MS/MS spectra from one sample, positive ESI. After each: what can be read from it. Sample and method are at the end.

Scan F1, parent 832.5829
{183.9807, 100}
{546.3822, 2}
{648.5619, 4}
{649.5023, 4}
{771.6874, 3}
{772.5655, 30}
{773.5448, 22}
Tentative composition C48H83NO8P+. Elutes at 1073 s.

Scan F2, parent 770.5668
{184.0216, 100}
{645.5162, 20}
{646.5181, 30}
Tentative composition C43H81NO8P+. Elutes at 1077 s.

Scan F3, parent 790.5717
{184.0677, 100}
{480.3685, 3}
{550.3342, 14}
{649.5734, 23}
Tentative composition C46H81NO7P+. A better scan would help confirm this. Much of the strong signal is not assigned to this ion. Elutes at 1140 s.

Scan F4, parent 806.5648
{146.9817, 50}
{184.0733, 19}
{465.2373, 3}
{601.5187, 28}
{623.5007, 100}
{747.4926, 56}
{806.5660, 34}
Likely the lipid PC 36:3 (C44H82NO8P, [M+Na]+). Elutes at 1141 s.
Fragment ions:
- 806.5660 = C44H82NNaO8P+ precursor
- 747.4926 = C41H73NaO8P+ (C3H9N lost)
- 601.5187 = C39H69O4+
- 146.9817 = C2H5NaO4P+

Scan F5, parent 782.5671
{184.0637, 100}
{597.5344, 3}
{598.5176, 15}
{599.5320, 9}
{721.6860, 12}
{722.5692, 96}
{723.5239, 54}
Likely the lipid PC 36:4 (C44H80NO8P, [M+H]+). Elutes at 1146 s.

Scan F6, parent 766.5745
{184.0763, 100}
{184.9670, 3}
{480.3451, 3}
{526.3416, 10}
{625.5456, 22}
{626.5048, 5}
Tentative composition C44H81NO7P+. A better scan would help confirm this. Elutes at 1164 s.
Fragment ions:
- 526.3416 = C29H51O6P+•
- 184.0763 = C12H10NO+

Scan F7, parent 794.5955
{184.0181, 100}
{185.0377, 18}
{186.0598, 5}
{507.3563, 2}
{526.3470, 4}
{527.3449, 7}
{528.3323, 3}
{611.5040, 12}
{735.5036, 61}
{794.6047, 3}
Tentative composition C46H83NO7P+. What was isolated is the M+2 isotope of that ion. Elutes at 1179 s.

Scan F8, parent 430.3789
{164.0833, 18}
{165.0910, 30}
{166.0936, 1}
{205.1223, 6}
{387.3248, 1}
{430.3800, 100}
Small ions: 165.0910 C10H13O2+. No confident formula. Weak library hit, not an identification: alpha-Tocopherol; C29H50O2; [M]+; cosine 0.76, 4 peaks. Elutes at 1181 s.

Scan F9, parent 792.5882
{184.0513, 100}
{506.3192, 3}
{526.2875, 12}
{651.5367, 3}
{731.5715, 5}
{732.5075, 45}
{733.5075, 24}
A weak lead: PC 38:4, C46H84NO8P, [M+H-H2O]+. Elutes at 1183 s.
Fragment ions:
- 732.5075 = C43H73O7P+•
- 731.5715 = C45H80O5P+ (CH3NO2 lost)

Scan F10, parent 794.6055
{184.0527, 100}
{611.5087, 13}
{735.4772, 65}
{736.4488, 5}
C46H85NO7P+; most likely C46H84NO7P as [M+H]+. No structure assigned. A better scan would help confirm this. Elutes at 1187 s.

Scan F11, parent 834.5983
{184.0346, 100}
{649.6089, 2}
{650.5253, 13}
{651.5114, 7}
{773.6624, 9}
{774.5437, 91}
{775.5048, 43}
Tentative composition C48H85NO8P+. A better scan would help confirm this. Elutes at 1188 s.

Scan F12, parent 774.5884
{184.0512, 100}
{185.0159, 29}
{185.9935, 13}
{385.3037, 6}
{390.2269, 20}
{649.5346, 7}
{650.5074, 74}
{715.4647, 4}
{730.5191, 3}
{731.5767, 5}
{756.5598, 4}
Tentative composition C46H80NO8+. Elutes at 1191 s.
Fragment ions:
- 390.2269 = C22H32NO5+
- 184.0512 = C12H8O2+•

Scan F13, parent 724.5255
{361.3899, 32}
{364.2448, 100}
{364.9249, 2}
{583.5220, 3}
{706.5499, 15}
Tentative composition C41H75NO7P+. Elutes at 1198 s.

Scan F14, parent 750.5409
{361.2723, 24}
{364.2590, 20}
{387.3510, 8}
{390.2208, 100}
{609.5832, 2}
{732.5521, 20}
Tentative composition C43H77NO7P+. Elutes at 1213 s.

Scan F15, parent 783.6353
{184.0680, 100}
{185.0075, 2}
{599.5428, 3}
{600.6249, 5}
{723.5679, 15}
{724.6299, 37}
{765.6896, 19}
Composition C45H88N2O6P+; not identified further. Elutes at 1231 s.

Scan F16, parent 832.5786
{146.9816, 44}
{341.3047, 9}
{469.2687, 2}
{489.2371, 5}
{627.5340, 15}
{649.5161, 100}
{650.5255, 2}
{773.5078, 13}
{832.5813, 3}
A weak lead: PC 38:4, C46H84NO8P, [M+Na]+. Elutes at 1236 s.
Fragment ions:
- 832.5813 = C46H84NNaO8P+ precursor
- 773.5078 = C43H75NaO8P+ (C3H9N lost)
- 489.2371 = C25H39NaO6P+
- 341.3047 = C21H41O3+
- 146.9816 = C2H5NaO4P+

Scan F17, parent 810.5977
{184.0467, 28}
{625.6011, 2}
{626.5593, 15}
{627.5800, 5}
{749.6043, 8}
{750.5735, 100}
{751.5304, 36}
Tentative composition C46H85NO8P+. A better scan would help confirm this. Elutes at 1248 s.

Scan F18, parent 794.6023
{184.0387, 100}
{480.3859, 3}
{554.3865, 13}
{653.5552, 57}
A weak lead: PC 38:3, C46H86NO8P, [M+H-H2O]+. A better scan would help confirm this. Elutes at 1252 s.
Fragment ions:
- 184.0387 = C11H6NO2+

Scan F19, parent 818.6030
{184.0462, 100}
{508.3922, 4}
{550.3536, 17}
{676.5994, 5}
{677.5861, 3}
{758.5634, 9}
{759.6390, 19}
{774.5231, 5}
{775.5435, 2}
Tentative composition C48H85NO7P+. A better scan would help confirm this. Elutes at 1254 s.

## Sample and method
Species: Homo sapiens
Extract: modified Folch chloroform/methanol
Method: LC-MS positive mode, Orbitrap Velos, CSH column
Material: plasma
Data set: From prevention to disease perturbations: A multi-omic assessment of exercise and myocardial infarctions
